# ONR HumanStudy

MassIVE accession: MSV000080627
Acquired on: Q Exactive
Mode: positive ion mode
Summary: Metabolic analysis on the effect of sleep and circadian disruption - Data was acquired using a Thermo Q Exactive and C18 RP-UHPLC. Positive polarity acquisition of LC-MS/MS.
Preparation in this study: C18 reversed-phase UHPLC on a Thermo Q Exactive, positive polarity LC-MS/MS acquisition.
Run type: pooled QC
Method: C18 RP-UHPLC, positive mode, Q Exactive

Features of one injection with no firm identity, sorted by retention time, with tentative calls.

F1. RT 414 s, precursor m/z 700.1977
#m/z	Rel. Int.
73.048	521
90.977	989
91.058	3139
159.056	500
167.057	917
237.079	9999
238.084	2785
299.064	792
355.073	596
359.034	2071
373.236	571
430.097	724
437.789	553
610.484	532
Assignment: Formula: undetermined. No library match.

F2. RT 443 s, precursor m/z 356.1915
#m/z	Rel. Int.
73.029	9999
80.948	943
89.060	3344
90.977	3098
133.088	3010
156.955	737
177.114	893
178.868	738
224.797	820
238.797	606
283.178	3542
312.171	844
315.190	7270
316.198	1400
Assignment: Formula: undetermined. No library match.

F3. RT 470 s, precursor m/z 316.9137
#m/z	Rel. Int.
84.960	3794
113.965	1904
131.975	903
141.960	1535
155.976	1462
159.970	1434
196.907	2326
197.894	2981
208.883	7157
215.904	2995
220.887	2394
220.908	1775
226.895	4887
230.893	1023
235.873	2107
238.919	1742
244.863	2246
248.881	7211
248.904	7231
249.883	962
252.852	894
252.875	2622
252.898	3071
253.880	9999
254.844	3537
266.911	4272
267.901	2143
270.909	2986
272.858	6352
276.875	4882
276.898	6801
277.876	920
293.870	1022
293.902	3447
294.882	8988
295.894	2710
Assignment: Reads as inorganic or metal-containing ion. (p = 0.80)
